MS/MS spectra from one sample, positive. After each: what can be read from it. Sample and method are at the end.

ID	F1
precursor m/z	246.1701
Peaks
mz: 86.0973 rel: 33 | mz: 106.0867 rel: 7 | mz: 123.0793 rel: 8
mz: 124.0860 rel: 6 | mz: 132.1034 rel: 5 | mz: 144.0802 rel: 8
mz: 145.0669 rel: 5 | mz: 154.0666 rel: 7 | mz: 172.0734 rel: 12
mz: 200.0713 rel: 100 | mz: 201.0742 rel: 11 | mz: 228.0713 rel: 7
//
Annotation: Tentative composition C12H24NO4+. Much of the strong signal is not assigned to this ion. Retention 2.4 min.

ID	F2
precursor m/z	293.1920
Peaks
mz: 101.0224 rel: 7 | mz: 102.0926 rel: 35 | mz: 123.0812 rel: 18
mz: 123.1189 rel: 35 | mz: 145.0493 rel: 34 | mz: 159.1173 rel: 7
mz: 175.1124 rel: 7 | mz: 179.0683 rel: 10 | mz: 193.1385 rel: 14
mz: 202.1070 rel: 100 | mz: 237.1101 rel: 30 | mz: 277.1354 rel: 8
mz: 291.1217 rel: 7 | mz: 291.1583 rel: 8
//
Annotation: Low-mass fragments fit 159.1173 C12H15+, 102.0926 C5H12NO+. No confident formula. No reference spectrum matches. Retention 2.4 min.

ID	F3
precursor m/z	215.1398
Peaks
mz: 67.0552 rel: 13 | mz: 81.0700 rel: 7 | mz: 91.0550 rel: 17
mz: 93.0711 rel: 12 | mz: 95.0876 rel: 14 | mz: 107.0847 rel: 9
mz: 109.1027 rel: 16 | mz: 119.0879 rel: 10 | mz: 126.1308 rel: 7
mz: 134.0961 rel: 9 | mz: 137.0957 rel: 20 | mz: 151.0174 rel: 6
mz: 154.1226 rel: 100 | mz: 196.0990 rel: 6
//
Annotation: Tentative composition C10H19N2O3+. Retention 2.7 min.
Peaks:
154.1226: C9H16NO+ (loss of CH3NO2)
137.0957: C9H13O+ (loss of CH6N2O2)
134.0961: C9H12N+ (loss of CH7NO3)
109.1027: C8H13+
93.0711: C7H9+
91.0550: C7H7+
81.0700: C6H9+
67.0552: C5H7+
Possible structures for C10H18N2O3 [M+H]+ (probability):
2-[1-[(carbamoylamino)methyl]cyclohexyl]acetic acid, NC(=O)NCC1(CC(=O)O)CCCCC1, p=0.23
not listed, p=0.77

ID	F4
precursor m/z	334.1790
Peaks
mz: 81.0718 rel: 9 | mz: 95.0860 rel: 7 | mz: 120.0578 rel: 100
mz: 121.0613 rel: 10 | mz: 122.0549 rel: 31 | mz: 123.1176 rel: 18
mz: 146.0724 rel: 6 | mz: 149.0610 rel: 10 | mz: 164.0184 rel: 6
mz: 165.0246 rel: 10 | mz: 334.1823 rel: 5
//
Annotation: Low-mass fragments fit 123.1176 C9H15+, 95.0860 C7H11+. No confident formula. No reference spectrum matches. Retention 2.8 min.

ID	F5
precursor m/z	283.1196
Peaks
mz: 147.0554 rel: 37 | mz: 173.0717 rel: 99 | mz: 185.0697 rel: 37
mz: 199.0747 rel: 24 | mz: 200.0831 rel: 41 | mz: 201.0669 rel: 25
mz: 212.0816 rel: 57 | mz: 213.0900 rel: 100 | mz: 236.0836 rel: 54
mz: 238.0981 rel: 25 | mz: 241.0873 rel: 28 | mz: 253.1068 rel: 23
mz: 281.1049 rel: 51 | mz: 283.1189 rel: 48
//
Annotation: Neutral losses: CH3NO to 238.0981. Ranked ion formulas (unconfirmed): C15H15N4O2+ (83% of fragment height). The first would be C15H14N4O2 as [M+H]+. Under C15H15N4O2+: fragment formulas: 238.0981 C14H12N3O+, 236.0836 C14H10N3O+, 212.0816 C12H10N3O+, 201.0669 C11H9N2O2+, 200.0831 C11H10N3O+, 173.0717 C10H9N2O+, 147.0554 C8H7N2O+. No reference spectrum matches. Retention 3.0 min.

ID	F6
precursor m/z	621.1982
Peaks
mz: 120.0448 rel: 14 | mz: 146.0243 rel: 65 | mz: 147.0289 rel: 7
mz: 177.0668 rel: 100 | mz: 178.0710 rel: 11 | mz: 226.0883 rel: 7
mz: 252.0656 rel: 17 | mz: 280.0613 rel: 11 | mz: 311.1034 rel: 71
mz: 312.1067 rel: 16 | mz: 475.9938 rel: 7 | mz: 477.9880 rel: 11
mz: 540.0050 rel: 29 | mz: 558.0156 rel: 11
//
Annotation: Tentative composition C34H29N4O8+. Retention 3.1 min.
Peaks:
311.1034: C17H15N2O4+
280.0613: C16H10NO4+
252.0656: C15H10NO3+
226.0883: C14H12NO2+
177.0668: C9H9N2O2+
120.0448: C7H6NO+

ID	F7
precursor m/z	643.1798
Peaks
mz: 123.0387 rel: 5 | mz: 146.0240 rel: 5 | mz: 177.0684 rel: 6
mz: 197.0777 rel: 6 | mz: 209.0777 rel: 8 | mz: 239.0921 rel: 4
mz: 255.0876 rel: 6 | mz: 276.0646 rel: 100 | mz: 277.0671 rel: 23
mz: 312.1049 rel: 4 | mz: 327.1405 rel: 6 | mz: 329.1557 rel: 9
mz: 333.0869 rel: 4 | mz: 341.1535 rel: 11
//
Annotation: Tentative composition C34H28N4NaO8+. This ion alone may not settle the call. Retention 3.1 min.
Peaks:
329.1557: C23H21O2+
327.1405: C23H19O2+
197.0777: C5H13N2O6+

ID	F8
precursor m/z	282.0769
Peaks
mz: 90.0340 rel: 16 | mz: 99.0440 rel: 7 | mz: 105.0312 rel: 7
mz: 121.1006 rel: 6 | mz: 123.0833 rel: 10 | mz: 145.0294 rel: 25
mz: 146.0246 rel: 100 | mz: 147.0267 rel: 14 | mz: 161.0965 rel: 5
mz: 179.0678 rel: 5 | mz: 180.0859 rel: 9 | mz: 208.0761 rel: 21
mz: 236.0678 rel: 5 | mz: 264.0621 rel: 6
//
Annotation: Ion C16H12NO4+, likely [M+H]+ of C16H11NO4; structure open. Retention 3.2 min.
Peaks:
208.0761: C14H10NO+ (loss of C2H2O3)
145.0294: C9H5O2+
90.0340: C6H4N+

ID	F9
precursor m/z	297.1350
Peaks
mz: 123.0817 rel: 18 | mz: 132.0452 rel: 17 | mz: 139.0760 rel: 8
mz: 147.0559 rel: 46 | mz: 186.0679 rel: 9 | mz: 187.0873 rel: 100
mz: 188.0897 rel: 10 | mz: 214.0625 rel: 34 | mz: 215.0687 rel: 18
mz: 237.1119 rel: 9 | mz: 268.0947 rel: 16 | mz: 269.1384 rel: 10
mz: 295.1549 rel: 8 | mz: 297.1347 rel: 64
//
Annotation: Tentative composition C16H17N4O2+. Retention 3.3 min.
Peaks:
297.1347: C16H17N4O2+ (precursor)
215.0687: C11H9N3O2+•
214.0625: C11H8N3O2+ (loss of C5H9N)
187.0873: C11H11N2O+
186.0679: C10H8N3O+
147.0559: C8H7N2O+
139.0760: C8H11O2+
132.0452: C8H6NO+
123.0817: C8H11O+

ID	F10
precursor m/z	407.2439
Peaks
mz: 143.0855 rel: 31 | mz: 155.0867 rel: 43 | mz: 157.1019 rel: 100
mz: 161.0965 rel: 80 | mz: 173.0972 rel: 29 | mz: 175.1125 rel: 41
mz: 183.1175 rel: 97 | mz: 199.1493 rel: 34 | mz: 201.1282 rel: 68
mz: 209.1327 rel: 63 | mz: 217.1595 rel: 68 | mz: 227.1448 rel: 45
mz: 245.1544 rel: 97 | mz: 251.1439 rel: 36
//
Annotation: Ion C23H35O6+, likely [M+H]+ of C23H34O6; structure open. Retention 3.3 min.
Peaks:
245.1544: C16H21O2+
227.1448: C16H19O+
217.1595: C15H21O+
209.1327: C16H17+
201.1282: C14H17O+
199.1493: C15H19+
183.1175: C14H15+
175.1125: C12H15O+
173.0972: C12H13O+
161.0965: C11H13O+
157.1019: C12H13+
155.0867: C12H11+
143.0855: C11H11+
Possible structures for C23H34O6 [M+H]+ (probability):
CCC(C)C(=O)OC1CCC=C2C=C(O)C(C)C(CCC3CC(O)CC(=O)O3)C21 (in silico), p=0.05
pravastatin lactone, CCC(C)C(=O)OC1CC(O)C=C2C=CC(C)C(CCC3CC(O)CC(=O)O3)C21, p=0.05
not listed, p=0.90

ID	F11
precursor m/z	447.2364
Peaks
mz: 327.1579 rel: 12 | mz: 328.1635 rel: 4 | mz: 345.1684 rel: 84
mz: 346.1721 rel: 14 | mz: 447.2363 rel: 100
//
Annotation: No confident formula. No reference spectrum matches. Retention 3.3 min.

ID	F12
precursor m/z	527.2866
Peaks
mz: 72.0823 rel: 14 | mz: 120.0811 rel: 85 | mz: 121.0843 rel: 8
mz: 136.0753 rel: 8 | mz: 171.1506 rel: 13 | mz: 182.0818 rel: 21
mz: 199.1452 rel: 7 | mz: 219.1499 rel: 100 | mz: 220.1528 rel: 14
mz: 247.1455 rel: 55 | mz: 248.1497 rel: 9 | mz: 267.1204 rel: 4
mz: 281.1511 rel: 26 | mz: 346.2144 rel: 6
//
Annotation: Tentatively Bilaid B, CC(C)C(NC(=O)C(N)Cc1ccccc1)C(=O)NC(C(=O)NC(Cc1ccc(O)cc1)C(=O)O)C(C)C or a related isomer (C28H38N4O6, [M+H]+). Likely class: Carboxylic acids and derivatives. Retention 3.4 min.
Peaks:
346.2144: C19H28N3O3+
281.1511: C14H21N2O4+
247.1455: C14H19N2O2+
219.1499: C13H19N2O+
199.1452: C10H19N2O2+
182.0818: C9H12NO3+
171.1506: C9H19N2O+
120.0811: C8H10N+
72.0823: C4H10N+
Possible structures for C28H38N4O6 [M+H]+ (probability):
Bilaid B, CC(C)C(NC(=O)C(N)Cc1ccccc1)C(=O)NC(C(=O)NC(Cc1ccc(O)cc1)C(=O)O)C(C)C, p=0.63
not listed, p=0.37

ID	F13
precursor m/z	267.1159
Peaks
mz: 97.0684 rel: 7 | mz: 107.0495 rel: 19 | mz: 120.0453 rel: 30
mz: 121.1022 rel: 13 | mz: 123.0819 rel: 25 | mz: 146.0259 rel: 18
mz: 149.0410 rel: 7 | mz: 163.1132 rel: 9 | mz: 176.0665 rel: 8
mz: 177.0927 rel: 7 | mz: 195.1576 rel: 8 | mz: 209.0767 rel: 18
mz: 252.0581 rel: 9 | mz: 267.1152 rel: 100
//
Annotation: Low-mass fragments fit 163.1132 C11H15O+, 123.0819 C8H11O+, 121.1022 C9H13+. No confident formula. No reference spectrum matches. Retention 3.5 min.

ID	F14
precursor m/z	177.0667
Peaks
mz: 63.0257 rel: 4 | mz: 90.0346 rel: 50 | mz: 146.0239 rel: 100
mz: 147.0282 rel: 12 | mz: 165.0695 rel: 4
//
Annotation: [M+H]+ of C9H8N2O2; best candidate, uncertain: 3-methyl-1H-quinazoline-2,4-dione, Cn1c(=O)[nH]c2ccccc2c1=O. Retention 3.6 min.
Peaks:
90.0346: C6H4N+ (loss of C3H5NO2)
Possible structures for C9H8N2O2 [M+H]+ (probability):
3-methyl-1H-quinazoline-2,4-dione, Cn1c(=O)[nH]c2ccccc2c1=O, p=0.63
not listed, p=0.37

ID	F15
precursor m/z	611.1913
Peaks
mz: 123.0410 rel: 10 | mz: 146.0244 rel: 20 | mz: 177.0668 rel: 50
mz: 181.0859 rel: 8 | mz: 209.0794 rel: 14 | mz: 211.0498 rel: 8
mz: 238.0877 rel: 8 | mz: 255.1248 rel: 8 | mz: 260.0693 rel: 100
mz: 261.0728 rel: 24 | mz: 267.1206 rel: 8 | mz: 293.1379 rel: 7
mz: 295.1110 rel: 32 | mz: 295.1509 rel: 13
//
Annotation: Tentative composition C34H28N4NaO6+. This ion alone may not settle the call. Retention 3.6 min.
Peaks:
238.0877: C15H12NO2+
181.0859: C10H13O3+
177.0668: C9H9N2O2+

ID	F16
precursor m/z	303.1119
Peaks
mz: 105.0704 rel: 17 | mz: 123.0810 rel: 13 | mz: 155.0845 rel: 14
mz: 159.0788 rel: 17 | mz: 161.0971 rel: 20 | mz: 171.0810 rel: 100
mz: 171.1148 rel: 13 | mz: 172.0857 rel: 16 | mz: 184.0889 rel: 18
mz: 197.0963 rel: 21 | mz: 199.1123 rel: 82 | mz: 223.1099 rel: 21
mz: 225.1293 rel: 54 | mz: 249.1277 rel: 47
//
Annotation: [M+Na]+ of C17H16N2O2; best candidate, uncertain: cyclopeptine, CN1C(=O)c2ccccc2NC(=O)C1Cc1ccccc1. This ion alone may not settle the call. Retention 3.7 min.
Peaks:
199.1123: C14H15O+
197.0963: C14H13O+
184.0889: C13H12O+•
171.0810: C12H11O+
161.0971: C11H13O+
159.0788: C9H12NaO+
123.0810: C8H11O+
105.0704: C8H9+

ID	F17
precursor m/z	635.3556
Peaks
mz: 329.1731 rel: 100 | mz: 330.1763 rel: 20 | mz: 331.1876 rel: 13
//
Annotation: Tentative composition C36H52NaO8+. Retention 3.8 min.
Peaks:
331.1876: C18H28NaO4+
329.1731: C18H26NaO4+

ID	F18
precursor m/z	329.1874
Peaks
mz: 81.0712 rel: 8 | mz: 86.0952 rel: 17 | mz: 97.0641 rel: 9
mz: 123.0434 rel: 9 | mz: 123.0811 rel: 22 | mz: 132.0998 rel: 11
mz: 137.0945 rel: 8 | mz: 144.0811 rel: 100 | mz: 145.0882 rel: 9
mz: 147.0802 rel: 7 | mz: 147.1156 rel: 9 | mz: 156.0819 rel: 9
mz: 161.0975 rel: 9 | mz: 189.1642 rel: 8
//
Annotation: Tentative composition C19H25N2O3+. Retention 3.9 min.
Peaks:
189.1642: C14H21+
161.0975: C11H13O+
156.0819: C11H10N+
147.0802: C10H11O+
144.0811: C10H10N+
123.0811: C8H11O+
97.0641: C6H9O+
81.0712: C6H9+

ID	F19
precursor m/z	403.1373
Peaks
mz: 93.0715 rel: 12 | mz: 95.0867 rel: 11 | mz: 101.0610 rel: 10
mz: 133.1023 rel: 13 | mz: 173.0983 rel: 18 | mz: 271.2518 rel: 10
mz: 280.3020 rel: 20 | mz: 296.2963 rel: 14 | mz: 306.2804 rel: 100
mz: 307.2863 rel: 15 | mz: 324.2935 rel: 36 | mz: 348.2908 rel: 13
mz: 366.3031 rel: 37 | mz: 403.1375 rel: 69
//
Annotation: Tentative composition C19H24NaO8+. Much of the strong signal is not assigned to this ion. Retention 4.0 min.

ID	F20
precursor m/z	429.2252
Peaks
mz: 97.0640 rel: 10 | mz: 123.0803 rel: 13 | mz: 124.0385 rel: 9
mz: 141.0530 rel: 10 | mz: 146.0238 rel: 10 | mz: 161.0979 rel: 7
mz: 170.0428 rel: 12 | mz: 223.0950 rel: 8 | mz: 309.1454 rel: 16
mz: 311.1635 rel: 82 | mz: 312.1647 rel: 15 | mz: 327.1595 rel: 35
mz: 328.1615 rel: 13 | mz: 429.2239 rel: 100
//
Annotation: Tentative composition C23H34NaO6+. Retention 4.2 min.
Peaks:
429.2239: C23H34NaO6+ (precursor)
309.1454: C18H22NaO3+
223.0950: C10H16NaO4+
161.0979: C11H13O+
141.0530: C5H10NaO3+
123.0803: C8H11O+
97.0640: C4H10NaO+

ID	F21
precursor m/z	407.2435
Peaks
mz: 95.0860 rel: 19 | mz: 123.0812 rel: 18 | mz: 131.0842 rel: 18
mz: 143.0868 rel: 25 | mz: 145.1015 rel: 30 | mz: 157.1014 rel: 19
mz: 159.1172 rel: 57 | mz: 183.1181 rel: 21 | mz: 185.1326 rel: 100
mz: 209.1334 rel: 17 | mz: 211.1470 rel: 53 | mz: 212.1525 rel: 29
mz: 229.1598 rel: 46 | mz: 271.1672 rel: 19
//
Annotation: Low-mass fragments fit 159.1172 C12H15+, 157.1014 C12H13+, 145.1015 C11H13+, 143.0868 C11H11+, 95.0860 C7H11+. No confident formula. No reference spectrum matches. Retention 4.2 min.

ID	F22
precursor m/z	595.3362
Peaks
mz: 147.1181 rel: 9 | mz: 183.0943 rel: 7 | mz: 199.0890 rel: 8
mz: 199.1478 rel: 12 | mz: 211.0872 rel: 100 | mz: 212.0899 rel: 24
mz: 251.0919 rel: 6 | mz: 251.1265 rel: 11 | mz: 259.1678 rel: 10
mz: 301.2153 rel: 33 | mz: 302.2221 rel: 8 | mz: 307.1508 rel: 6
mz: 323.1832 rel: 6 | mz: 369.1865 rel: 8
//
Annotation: Ion C34H47N2O7+, likely [M+H]+ of C34H46N2O7; structure open. Retention 4.3 min.
Peaks:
301.2153: C15H29N2O4+
259.1678: C12H23N2O4+
251.1265: C9H19N2O6+
251.0919: C13H15O5+
211.0872: C13H11N2O+
199.1478: C15H19+
199.0890: C12H11N2O+
147.1181: C11H15+

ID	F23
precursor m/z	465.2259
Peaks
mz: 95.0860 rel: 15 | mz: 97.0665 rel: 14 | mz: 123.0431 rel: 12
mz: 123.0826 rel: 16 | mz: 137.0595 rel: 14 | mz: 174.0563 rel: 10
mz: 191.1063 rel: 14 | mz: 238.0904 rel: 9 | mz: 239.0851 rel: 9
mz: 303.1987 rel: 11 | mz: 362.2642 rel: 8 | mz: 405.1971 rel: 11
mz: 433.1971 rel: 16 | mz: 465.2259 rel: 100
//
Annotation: Tentative composition C26H34NaO6+. Retention 4.3 min.

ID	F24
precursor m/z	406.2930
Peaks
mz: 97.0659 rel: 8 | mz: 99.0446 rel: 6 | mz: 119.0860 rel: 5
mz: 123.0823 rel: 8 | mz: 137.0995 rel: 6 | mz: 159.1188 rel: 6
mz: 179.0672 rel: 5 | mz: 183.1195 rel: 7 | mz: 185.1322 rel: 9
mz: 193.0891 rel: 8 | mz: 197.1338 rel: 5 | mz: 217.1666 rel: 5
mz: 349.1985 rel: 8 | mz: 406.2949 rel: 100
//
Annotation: Composition C22H41NNaO4+; not identified further. This ion alone may not settle the call. Retention 4.5 min.

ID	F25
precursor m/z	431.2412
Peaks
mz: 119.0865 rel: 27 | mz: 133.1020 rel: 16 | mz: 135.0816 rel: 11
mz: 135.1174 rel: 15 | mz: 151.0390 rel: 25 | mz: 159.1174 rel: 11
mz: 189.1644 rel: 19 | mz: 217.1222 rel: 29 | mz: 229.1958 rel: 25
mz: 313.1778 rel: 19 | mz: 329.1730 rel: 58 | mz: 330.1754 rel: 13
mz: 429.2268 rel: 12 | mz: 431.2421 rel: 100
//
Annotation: Low-mass fragments fit 159.1174 C12H15+, 135.1174 C10H15+, 135.0816 C9H11O+, 133.1020 C10H13+, 119.0865 C9H11+. No confident formula. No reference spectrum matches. Retention 4.6 min.

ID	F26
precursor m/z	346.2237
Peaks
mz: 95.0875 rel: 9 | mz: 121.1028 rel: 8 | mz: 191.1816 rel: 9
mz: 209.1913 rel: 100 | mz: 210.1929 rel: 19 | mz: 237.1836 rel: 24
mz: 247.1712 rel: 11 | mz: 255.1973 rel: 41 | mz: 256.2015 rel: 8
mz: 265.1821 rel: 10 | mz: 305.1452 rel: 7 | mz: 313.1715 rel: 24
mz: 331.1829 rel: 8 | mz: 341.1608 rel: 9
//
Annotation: Likely CCCCCCCCCCC(C(=O)O)C1(C(=O)O)CCC(=O)O1 or a close isomer (C17H28O6, [M+NH4]+). Retention 4.6 min.
Peaks:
265.1821: C16H25O3+ (loss of CH7NO3)
255.1973: C15H27O3+ (loss of C2H5NO3)
247.1712: C16H23O2+ (loss of CH9NO4)
209.1913: C14H25O+
191.1816: C14H23+
121.1028: C9H13+
Possible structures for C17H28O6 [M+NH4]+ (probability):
CCCCCCCCCCC(C(=O)O)C1(C(=O)O)CCC(=O)O1, p=0.43
not listed, p=0.57

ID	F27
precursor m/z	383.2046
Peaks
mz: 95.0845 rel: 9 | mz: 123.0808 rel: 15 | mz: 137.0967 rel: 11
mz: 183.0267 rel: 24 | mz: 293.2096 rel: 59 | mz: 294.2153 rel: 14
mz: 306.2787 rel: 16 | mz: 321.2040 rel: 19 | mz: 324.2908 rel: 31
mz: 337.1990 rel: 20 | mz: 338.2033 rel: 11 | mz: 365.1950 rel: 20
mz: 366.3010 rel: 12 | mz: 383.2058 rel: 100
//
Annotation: Tentatively CCCCCCCCCCC(C(=O)O)C(O)(CCC(=O)OC)C(=O)O or a related isomer (C18H32O7, [M+Na]+). Likely class: Carboxylic acids and derivatives. This scan alone may not settle the call. Retention 4.6 min.
Peaks:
383.2058: C18H32NaO7+ (precursor)
365.1950: C18H30NaO6+ (loss of H2O)
337.1990: C17H30NaO5+ (loss of CH2O2)
321.2040: C17H30NaO4+ (loss of CH2O3)
293.2096: C16H30NaO3+ (loss of C2H2O4)
183.0267: C6H8NaO5+
137.0967: C9H13O+
123.0808: C8H11O+
Possible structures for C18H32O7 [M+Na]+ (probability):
CCCCCCCCCCC(C(=O)O)C(O)(CCC(=O)OC)C(=O)O, p=0.23
2-(6-ethoxycarbonylundecan-6-yl)-2-hydroxybutanedioic acid, CCCCCC(CCCCC)(C(=O)OCC)C(O)(CC(=O)O)C(=O)O, p=0.05
not listed, p=0.72

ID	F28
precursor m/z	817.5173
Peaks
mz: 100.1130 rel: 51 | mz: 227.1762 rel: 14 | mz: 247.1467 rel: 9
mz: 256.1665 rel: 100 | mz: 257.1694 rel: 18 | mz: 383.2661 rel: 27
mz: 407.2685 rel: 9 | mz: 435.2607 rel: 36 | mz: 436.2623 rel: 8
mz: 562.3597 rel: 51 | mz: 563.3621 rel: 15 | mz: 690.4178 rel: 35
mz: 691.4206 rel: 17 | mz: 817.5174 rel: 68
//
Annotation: Tentative composition C41H69N8O9+. Retention 4.7 min.
Peaks:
817.5174: C41H69N8O9+ (precursor)
256.1665: C12H22N3O3+
247.1467: C14H19N2O2+
227.1762: C12H23N2O2+
100.1130: C6H14N+

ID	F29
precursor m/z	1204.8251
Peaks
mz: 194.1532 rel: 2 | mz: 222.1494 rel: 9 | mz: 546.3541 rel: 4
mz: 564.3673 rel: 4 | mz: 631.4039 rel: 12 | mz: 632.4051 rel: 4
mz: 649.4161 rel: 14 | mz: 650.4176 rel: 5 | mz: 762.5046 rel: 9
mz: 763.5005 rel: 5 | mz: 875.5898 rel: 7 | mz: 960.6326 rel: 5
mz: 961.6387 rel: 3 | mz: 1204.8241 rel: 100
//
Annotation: Composition C61H110N11O13+; not identified further. Likely class: Peptidomimetics. Retention 4.8 min.
Peaks:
1204.8241: C61H110N11O13+ (precursor)
222.1494: C13H20NO2+
194.1532: C10H18N4+•

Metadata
Organism: PlenodomusMeliloti
Acquired on: impact HD
Preparation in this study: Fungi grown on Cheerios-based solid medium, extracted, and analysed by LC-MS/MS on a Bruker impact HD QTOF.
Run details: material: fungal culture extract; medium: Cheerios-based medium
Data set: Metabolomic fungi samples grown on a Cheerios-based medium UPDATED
